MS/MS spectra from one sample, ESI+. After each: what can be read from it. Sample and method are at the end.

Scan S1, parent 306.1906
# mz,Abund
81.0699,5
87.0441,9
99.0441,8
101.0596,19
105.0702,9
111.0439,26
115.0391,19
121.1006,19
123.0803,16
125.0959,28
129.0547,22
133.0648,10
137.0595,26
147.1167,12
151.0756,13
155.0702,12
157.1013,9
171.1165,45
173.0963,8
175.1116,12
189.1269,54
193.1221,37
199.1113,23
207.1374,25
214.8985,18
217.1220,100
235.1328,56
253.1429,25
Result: A weak lead: FA 14:2;O4, C14H24O6, [M+NH4]+.
Fragment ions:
- 81.0699 C6H9+
- 87.0441 C4H7O2+
- 99.0441 C5H7O2+
- 101.0596 C5H9O2+
- 105.0702 C8H9+
- 111.0439 C6H7O2+ (loss of C8H21NO4)
- 115.0391 C5H7O3+ (loss of C9H21NO3)
- 121.1006 C9H13+ (loss of C5H15NO6)
- 123.0803 C8H11O+ (loss of C6H17NO5)
- 125.0959 C8H13O+ (loss of C6H15NO5)
- 129.0547 C6H9O3+ (loss of C8H19NO3)
- 133.0648 C9H9O+ (loss of C5H19NO5)
- 137.0595 C8H9O2+ (loss of C6H19NO4)
- 147.1167 C11H15+ (loss of C3H13NO6)
- 151.0756 C9H11O2+ (loss of C5H17NO4)
- 155.0702 C8H11O3+ (loss of C6H17NO3)
- 157.1013 C12H13+ (loss of C2H15NO6)
- 171.1165 C13H15+ (loss of CH13NO6)
- 173.0963 C12H13O+ (loss of C2H15NO5)
- 175.1116 C12H15O+ (loss of C2H13NO5)
- 189.1269 C13H17O+ (loss of CH11NO5)
- 193.1221 C12H17O2+ (loss of C2H11NO4)
- 207.1374 C13H19O2+ (loss of CH9NO4)
- 217.1220 C14H17O2+ (loss of H11NO4)
- 235.1328 C14H19O3+ (loss of H9NO3)
- 253.1429 C14H21O4+ (loss of 2 H2O + NH3)

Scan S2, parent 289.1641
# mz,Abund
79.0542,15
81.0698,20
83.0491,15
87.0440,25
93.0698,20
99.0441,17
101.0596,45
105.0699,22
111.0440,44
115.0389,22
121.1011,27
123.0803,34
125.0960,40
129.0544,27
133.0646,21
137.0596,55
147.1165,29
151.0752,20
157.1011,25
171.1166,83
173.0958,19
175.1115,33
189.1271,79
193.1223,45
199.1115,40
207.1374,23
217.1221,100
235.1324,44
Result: Likely the lipid FA 14:2;O4 (C14H24O6, [M+H]+).
Fragment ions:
- 79.0542 C6H7+
- 81.0698 C6H9+
- 83.0491 C5H7O+
- 87.0440 C4H7O2+
- 93.0698 C7H9+ (loss of C7H16O6)
- 99.0441 C5H7O2+ (loss of C9H18O4)
- 101.0596 C5H9O2+ (loss of C9H16O4)
- 105.0699 C8H9+ (loss of C6H16O6)
- 111.0440 C6H7O2+ (loss of C8H18O4)
- 115.0389 C5H7O3+ (loss of C9H18O3)
- 121.1011 C9H13+ (loss of C5H12O6)
- 123.0803 C8H11O+ (loss of C6H14O5)
- 125.0960 C8H13O+ (loss of C6H12O5)
- 129.0544 C6H9O3+ (loss of C8H16O3)
- 133.0646 C9H9O+ (loss of C5H16O5)
- 137.0596 C8H9O2+ (loss of C6H16O4)
- 147.1165 C11H15+ (loss of C3H10O6)
- 151.0752 C9H11O2+ (loss of C5H14O4)
- 157.1011 C12H13+ (loss of C2H12O6)
- 171.1166 C13H15+ (loss of CH10O6)
- 173.0958 C12H13O+ (loss of C2H12O5)
- 175.1115 C12H15O+ (loss of C2H10O5)
- 189.1271 C13H17O+ (loss of CH8O5)
- 193.1223 C12H17O2+ (loss of C2H8O4)
- 199.1115 C14H15O+ (loss of H10O5)
- 207.1374 C13H19O2+ (loss of CH6O4)
- 217.1221 C14H17O2+ (loss of H8O4)
- 235.1324 C14H19O3+ (loss of 3 H2O)

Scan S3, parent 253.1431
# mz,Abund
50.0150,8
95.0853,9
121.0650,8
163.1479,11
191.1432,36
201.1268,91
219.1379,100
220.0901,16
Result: Best ion formula, uncertain: C14H21O4+.
